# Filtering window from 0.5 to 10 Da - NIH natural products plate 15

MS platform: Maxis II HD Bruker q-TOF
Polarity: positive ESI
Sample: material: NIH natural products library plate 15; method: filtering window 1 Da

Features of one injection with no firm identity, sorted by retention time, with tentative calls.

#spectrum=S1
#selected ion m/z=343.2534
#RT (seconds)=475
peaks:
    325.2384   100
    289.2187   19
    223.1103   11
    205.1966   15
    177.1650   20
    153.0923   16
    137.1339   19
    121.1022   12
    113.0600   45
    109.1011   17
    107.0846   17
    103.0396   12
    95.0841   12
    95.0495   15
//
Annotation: Neutral losses: 3 H2O to 289.2187. Low-mass fragments fit 137.1339 C10H17+, 121.1022 C9H13+, 109.1011 C8H13+, 103.0396 C4H7O3+. No formula scored well. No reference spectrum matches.

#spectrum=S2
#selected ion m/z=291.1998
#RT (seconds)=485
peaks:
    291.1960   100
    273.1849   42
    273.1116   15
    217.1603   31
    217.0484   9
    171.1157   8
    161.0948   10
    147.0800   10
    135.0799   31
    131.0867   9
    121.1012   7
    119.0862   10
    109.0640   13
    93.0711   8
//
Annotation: Best ion formula, uncertain: C18H27O3+.
Peaks:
  93.0711: C7H9+
  109.0640: C7H9O+
  119.0862: C9H11+
  121.1012: C9H13+
  131.0867: C10H11+
  135.0799: C9H11O+
  147.0800: C10H11O+
  217.1603: C15H21O+
  273.1849: C18H25O2+
  291.1960: precursor

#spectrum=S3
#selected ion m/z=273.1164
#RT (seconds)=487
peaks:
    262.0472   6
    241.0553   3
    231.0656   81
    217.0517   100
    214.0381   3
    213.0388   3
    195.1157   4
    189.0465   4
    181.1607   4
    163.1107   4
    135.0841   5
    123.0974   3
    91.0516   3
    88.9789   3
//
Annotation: Reads as metal adduct ion.

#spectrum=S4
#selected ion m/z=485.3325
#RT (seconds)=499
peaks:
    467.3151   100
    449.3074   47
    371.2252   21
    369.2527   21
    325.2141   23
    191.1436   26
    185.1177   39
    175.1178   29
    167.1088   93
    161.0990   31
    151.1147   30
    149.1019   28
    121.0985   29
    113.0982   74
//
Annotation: Best ion formula, uncertain: C30H45O5+. Some main peaks are unassigned, so the spectrum may be mixed.

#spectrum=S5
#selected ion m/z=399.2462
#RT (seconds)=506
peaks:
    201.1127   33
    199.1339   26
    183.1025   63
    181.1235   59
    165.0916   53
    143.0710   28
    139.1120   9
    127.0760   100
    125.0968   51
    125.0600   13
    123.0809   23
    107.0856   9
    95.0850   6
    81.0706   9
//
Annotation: Low-mass fragments fit 107.0856 C8H11+, 81.0706 C6H9+. No formula scored well. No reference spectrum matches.

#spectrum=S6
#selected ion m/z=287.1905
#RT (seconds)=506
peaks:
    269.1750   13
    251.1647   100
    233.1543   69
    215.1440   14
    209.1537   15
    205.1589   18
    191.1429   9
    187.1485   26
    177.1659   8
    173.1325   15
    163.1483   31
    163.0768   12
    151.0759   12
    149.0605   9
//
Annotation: Low-mass fragments fit 163.1483 C12H19+. No formula scored well. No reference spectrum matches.

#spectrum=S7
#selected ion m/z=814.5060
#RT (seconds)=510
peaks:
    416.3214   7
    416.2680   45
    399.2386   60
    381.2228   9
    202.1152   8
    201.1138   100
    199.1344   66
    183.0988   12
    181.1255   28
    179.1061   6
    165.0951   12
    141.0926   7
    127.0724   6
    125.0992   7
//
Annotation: Best ion formula, uncertain: C42H72NO14+. This scan alone may not settle the call.
Peaks:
  141.0926: C8H13O2+
  179.1061: C11H15O2+
  199.1344: C11H19O3+
  201.1138: C10H17O4+
  381.2228: C28H29O+
  399.2386: C21H35O7+
  416.2680: C21H38NO7+

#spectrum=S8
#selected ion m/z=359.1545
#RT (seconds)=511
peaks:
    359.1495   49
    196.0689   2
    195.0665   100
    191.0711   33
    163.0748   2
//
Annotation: Likely COc1cc(OC)c(C(=O)C=Cc2ccc(OC)c(OC)c2)c(OC)c1 or a close isomer (C20H22O6, [M+H]+). Likely class: Linear 1,3-diarylpropanoids.
Candidates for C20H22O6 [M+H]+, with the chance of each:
  COc1cc(OC)c(C(=O)C=Cc2ccc(OC)c(OC)c2)c(OC)c1 (0.07)
  COc1cc(C=CC(=O)c2c(OC)cc(OC)cc2OC)cc(OC)c1 (0.05)
  not listed (0.88)
Peaks:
  191.0711: C11H11O3+
  195.0665: C10H11O4+
  359.1495: precursor

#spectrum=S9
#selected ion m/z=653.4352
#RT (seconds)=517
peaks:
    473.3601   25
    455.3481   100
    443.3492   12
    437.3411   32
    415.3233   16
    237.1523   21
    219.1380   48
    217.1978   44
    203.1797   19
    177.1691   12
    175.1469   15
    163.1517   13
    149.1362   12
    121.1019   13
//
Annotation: Low-mass fragments fit 121.1019 C9H13+. No formula scored well. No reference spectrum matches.

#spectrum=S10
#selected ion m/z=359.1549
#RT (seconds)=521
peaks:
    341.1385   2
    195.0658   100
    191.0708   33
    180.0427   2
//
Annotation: Likely COc1cc(OC)c(C(=O)C=Cc2ccc(OC)c(OC)c2)c(OC)c1 or a close isomer (C20H22O6, [M+H]+).
Candidates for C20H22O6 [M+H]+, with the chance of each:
  COc1cc(OC)c(C(=O)C=Cc2ccc(OC)c(OC)c2)c(OC)c1 (0.07)
  COc1cc(C=CC(=O)c2c(OC)cc(OC)cc2OC)cc(OC)c1 (0.05)
  not listed (0.88)
Peaks:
  191.0708: C11H11O3+
  195.0658: C10H11O4+

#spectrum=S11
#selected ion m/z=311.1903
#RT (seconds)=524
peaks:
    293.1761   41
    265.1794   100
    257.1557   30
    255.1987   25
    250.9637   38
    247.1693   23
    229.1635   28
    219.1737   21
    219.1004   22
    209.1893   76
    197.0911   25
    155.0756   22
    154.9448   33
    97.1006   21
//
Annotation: Neutral losses: 3 H2O to 257.1557. Low-mass fragments fit 97.1006 C7H13+. No formula scored well. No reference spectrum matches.

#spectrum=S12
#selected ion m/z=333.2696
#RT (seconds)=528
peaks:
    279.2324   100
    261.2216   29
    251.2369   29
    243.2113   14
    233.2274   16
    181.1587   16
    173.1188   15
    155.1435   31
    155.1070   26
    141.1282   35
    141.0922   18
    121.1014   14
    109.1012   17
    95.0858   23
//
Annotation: Low-mass fragments fit 121.1014 C9H13+, 109.1012 C8H13+, 95.0858 C7H11+. No formula scored well. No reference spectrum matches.

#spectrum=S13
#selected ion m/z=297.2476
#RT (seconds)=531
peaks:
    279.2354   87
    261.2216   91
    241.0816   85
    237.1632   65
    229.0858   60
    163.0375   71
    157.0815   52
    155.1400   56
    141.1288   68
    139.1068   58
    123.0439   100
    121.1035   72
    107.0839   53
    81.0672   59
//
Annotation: Neutral losses: H2O to 279.2354. No formula scored well. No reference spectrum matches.

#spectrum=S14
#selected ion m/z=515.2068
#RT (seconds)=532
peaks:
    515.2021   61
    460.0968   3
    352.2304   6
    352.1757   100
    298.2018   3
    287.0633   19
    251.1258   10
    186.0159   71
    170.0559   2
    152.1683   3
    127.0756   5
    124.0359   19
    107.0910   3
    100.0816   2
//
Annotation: [M+Na]+ of C24H32N2O9; best candidate, uncertain: CCC(=NC(=O)c1cccc(NC=O)c1O)C(=O)OC(C)C(OC(=O)C(C)CC)C(CC)C(=O)O. Likely class: Benzene and substituted derivatives.
Candidates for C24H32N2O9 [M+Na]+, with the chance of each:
  CCC(=NC(=O)c1cccc(NC=O)c1O)C(=O)OC(C)C(OC(=O)C(C)CC)C(CC)C(=O)O (0.61)
  Antimycin A5b, CCC1C(=O)OC(C)C(NC(=O)c2cccc(NC=O)c2O)C(=O)OC(C)C1OC(=O)CC(C)C (0.06)
  CCC(C)C(=O)OC1C(C)OC(=O)C(NC(=O)c2cccc(NC=O)c2O)C(C)OC(=O)C1CC (0.05)
  not listed (0.28)
Peaks:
  124.0359: C4H7NNaO2+
  127.0756: C7H11O2+
  186.0159: C8H5NNaO3+
  287.0633: C12H12N2NaO5+
  515.2021: precursor

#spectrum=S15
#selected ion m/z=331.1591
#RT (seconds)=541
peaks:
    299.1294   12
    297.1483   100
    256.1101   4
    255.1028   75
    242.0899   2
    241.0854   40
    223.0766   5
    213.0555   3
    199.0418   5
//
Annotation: Best ion formula, uncertain: C19H23O5+.
Peaks:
  241.0854: C15H13O3+
  255.1028: C16H15O3+
  299.1294: C18H19O4+
